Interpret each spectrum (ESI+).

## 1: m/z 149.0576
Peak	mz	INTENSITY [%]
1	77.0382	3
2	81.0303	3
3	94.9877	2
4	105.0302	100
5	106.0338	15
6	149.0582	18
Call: Best ion formula, uncertain: C7H10NaO2+. A better scan would help confirm this. Estimated probability 0.79. Elutes at 0.0 min.

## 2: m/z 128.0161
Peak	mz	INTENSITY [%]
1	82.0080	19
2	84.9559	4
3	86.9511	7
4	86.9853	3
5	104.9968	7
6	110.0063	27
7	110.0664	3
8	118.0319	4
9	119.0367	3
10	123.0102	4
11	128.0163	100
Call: Neutral losses: H2O to 110.0063. [M+H]+ of C5H5NOS; best candidate, uncertain: Pyrithione, On1ccccc1=S. Elutes at 0.2 min.

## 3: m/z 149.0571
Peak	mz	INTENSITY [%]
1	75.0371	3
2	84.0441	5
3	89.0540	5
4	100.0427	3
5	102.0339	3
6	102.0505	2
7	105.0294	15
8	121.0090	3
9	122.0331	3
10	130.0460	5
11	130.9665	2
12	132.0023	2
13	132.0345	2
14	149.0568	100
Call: Best ion formula, uncertain: C7H10NaO2+. A better scan would help confirm this. Elutes at 0.4 min.

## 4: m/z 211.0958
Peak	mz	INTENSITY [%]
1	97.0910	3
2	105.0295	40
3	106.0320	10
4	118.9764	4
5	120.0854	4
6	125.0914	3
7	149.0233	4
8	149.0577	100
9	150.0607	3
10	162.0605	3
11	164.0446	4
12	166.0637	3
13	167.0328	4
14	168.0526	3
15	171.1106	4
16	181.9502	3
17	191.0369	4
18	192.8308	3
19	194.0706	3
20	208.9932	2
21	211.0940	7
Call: [M+H]+ of C11H14O4, probably 2-(2-Hydroxyethoxy)ethyl benzoate, O=C(OCCOCCO)c1ccccc1. A better scan would help confirm this. Estimated probability 0.77. Elutes at 0.5 min.
Candidates for C11H14O4 [M+H]+, with the chance of each: 2-(2-Hydroxyethoxy)ethyl benzoate, O=C(OCCOCCO)c1ccccc1, p=77% | other, p=23%

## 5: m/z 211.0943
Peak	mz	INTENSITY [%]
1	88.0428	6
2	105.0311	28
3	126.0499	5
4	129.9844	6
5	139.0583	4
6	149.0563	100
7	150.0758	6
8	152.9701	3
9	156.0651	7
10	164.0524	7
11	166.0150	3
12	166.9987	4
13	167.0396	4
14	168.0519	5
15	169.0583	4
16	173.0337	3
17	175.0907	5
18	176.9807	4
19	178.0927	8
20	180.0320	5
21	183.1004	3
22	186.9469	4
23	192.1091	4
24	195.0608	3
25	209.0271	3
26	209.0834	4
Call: The ion is C11H15O4+. A better scan would help confirm this. Some main peaks are unassigned, so the spectrum may be mixed. Elutes at 0.5 min.

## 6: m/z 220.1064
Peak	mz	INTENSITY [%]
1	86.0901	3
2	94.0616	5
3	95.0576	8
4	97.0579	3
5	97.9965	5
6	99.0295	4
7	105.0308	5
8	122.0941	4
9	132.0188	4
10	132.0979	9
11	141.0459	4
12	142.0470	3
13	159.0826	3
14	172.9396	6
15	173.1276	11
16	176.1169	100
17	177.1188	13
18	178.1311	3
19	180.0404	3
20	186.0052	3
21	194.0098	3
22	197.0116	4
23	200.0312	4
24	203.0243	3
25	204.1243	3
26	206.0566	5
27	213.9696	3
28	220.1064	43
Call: Neutral losses: CO2 to 176.1169. Ranked ion formulas (unconfirmed): C11H14N3O2+ (39% of fragment height). Top candidate: [M+H]+ of C11H13N3O2. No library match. Elutes at 0.6 min.

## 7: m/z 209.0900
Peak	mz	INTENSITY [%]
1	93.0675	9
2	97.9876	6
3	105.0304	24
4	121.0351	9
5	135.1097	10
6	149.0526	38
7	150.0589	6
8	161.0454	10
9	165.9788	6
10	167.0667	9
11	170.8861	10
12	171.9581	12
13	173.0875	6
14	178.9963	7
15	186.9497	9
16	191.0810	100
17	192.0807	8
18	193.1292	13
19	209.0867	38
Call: Best ion formula, uncertain: C8H14N2NaO3+. A better scan would help confirm this. Elutes at 0.7 min.

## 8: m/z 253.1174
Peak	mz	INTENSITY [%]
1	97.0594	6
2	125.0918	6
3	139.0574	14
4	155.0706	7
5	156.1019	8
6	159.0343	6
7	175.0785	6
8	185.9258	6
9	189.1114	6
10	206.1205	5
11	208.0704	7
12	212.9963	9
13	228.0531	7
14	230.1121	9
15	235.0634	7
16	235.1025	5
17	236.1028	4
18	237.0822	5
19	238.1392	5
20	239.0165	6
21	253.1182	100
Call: Best ion formula, uncertain: C12H17N2O4+. A better scan would help confirm this. Elutes at 0.8 min.

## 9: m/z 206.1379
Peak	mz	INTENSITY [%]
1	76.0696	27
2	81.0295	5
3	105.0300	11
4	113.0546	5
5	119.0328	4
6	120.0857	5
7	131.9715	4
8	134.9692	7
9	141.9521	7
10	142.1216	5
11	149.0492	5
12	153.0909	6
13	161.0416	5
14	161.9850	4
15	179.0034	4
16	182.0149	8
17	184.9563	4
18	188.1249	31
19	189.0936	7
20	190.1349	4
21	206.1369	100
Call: Neutral losses: CH2O2 + H2O to 142.1216. The ion is C9H20NO4+. A better scan would help confirm this. Elutes at 0.8 min.

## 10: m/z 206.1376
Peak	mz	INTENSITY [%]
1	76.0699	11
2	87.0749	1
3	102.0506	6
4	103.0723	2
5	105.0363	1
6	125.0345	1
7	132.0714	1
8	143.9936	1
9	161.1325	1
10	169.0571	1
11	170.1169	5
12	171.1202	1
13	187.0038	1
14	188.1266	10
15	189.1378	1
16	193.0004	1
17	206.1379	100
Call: Neutral losses: H2O to 188.1266, 2 H2O to 170.1169. The ion is C9H20NO4+. A better scan would help confirm this. Elutes at 0.8 min.

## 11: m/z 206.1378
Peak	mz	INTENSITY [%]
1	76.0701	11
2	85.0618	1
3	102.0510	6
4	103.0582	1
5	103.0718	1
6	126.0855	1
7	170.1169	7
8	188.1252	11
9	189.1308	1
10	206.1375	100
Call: Neutral losses: H2O to 188.1252, 2 H2O to 170.1169. The ion is C9H20NO4+. A better scan would help confirm this. Elutes at 0.8 min.

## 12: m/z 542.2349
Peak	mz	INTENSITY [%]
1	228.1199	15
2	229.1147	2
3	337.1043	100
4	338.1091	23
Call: Ranked ion formulas (unconfirmed): C22H41NO12P+ (100% of fragment height). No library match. Elutes at 0.9 min.

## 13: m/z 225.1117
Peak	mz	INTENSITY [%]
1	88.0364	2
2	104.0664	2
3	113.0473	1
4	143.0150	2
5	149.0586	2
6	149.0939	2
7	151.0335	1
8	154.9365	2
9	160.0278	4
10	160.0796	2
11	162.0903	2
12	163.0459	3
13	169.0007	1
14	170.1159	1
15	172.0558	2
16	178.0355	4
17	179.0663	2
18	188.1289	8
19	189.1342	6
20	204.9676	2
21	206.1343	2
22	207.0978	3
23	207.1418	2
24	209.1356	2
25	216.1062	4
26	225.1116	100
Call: Best ion formula, uncertain: C12H17O4+. The call may need more than this one scan. Elutes at 0.9 min.

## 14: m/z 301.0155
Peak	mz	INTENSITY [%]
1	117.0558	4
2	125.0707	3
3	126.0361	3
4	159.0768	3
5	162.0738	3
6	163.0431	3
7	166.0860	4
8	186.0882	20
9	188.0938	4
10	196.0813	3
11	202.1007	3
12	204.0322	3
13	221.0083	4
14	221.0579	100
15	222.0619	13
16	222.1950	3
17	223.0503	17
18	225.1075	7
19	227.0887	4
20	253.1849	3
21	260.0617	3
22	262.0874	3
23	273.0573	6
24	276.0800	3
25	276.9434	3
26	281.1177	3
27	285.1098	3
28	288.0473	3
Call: Neutral losses: SO3 to 221.0579. Ranked ion formulas (unconfirmed): C10H10ClN4O3S+ (63% of fragment height). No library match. Elutes at 0.9 min.

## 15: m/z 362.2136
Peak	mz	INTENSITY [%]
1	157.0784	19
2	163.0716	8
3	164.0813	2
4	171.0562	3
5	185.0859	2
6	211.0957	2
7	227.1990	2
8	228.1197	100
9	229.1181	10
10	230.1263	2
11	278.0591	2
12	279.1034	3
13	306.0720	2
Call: Best ion formula, uncertain: C24H28NO2+. The call may need more than this one scan. Some main peaks are unassigned, so the spectrum may be mixed. Elutes at 0.9 min.

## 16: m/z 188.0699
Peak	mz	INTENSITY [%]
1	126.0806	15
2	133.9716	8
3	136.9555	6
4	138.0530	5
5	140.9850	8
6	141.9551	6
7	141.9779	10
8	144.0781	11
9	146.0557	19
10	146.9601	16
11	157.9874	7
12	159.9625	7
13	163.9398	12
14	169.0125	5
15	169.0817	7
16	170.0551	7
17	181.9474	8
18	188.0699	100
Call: Neutral losses: CO2 to 144.0781. The ion is C11H10NO2+. A better scan would help confirm this. Elutes at 1.2 min.

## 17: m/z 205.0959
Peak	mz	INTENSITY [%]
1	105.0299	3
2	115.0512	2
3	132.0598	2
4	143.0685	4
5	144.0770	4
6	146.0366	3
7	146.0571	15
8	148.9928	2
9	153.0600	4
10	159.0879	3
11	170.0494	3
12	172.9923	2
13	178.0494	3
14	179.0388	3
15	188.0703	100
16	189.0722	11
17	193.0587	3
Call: C11H13N2O2+; most likely C11H12N2O2 as [M+H]+. No structure assigned. A better scan would help confirm this. Estimated probability 0.89. Elutes at 1.2 min.
Candidates for C11H12N2O2 [M+H]+, with the chance of each: Tryptophan, NC(Cc1c[nH]c2ccccc12)C(=O)O, p=33% | 2-(1H-indol-3-ylmethylamino)acetic acid, O=C(O)CNCc1c[nH]c2ccccc12, p=16% | other, p=51%

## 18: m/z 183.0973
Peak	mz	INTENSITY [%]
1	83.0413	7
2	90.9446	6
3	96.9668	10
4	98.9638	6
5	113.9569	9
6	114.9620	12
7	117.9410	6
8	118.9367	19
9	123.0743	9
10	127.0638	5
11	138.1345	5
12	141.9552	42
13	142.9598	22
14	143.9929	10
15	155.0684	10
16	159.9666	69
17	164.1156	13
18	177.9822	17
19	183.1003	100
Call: Likely inorganic or metal-containing ion. A better scan would help confirm this. Estimated probability 0.77. Elutes at 1.4 min.

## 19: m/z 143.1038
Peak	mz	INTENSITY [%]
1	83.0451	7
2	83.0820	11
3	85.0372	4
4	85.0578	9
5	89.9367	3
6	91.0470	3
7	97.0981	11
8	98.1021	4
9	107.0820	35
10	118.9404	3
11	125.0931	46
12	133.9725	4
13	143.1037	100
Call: Neutral losses: H2O to 125.0931, 2 H2O to 107.0820, CH2O2 to 97.0981, C2H4O2 to 83.0820. Best ion formula, uncertain: C6H16NaO2+. This ion alone may not settle the call. Estimated probability 0.83. Elutes at 1.4 min.

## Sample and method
Organism or sample type: Homo sapiens
Mass spectrometer: maXis
Study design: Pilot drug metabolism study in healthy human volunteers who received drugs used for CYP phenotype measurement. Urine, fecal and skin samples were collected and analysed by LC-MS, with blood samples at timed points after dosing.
Clinical group: healthy
Material: skin
Title: DrugMetabolism
